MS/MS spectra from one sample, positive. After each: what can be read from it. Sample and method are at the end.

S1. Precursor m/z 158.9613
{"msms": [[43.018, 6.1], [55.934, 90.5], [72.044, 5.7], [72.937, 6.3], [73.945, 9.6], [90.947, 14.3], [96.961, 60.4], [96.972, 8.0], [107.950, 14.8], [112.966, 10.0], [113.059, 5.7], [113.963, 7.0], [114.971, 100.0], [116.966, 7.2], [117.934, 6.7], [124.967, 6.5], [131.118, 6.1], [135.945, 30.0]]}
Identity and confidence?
Reads as inorganic or metal-containing ion. Retention time: 5.6 min. CE 20.

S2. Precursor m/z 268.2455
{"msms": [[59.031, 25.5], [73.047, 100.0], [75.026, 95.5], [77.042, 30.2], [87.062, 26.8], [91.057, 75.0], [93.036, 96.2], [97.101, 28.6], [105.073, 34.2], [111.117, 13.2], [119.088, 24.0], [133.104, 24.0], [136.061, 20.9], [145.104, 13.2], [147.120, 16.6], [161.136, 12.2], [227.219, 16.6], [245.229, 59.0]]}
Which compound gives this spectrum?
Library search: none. Formula: undetermined. Retention time: 5.6 min. CE 20.

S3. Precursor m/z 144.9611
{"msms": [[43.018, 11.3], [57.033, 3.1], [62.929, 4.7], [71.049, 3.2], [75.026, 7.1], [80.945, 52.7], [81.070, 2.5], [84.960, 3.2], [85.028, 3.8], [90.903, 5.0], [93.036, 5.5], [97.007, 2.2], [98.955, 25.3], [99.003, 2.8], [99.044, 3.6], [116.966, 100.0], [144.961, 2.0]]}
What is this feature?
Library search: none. Formula: undetermined. Precursor loses CO to 116.966, CH2O2 to 98.955, CH2O2 + H2O to 80.945. Retention time: 5.6 min. CE 35.

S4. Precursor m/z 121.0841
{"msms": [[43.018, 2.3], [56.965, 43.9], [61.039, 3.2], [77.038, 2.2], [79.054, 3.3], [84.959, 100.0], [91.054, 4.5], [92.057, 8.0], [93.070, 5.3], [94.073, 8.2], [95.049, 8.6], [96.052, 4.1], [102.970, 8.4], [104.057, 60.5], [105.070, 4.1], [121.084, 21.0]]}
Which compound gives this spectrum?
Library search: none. Formula: undetermined. Precursor loses NH3 to 104.057. Retention time: 5.6 min. CE 35.

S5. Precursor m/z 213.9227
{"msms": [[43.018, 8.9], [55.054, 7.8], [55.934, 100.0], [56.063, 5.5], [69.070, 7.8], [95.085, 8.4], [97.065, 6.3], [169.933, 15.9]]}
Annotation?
Reads as inorganic or metal-containing ion. Retention time: 5.6 min. CE 35.

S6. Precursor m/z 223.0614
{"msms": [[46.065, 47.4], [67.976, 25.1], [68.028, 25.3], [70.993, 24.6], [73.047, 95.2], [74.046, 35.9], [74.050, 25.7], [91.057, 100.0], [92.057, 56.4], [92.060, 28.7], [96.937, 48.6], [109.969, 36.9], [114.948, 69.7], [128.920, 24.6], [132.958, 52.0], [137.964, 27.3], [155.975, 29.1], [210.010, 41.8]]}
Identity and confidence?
Reads as aluminium adduct ion (AlC4H12N4O5+). This scan alone may not settle the call. Retention time: 5.6 min. CE 45.

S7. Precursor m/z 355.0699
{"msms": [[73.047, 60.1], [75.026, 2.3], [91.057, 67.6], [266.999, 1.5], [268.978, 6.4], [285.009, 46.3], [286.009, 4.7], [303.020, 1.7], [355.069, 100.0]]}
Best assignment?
Reads as siloxane background ion. Retention time: 5.6 min. CE 20.

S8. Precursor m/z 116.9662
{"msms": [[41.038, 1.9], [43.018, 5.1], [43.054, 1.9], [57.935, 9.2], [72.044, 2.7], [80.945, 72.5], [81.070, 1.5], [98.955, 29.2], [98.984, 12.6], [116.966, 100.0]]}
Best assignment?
Reads as inorganic or metal-containing ion. Retention time: 5.6 min. CE 35.

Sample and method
Sample origin: Homo sapiens
Instrument: Thermo Orbitrap Fusion Lumos Tribrid
Health: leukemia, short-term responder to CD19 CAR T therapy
Material: CAR-T cells
Treatment: rapamycin (mTOR inhibitor)
Method: reversed-phase positive mode
Run details: outcome: Short term responders
Study: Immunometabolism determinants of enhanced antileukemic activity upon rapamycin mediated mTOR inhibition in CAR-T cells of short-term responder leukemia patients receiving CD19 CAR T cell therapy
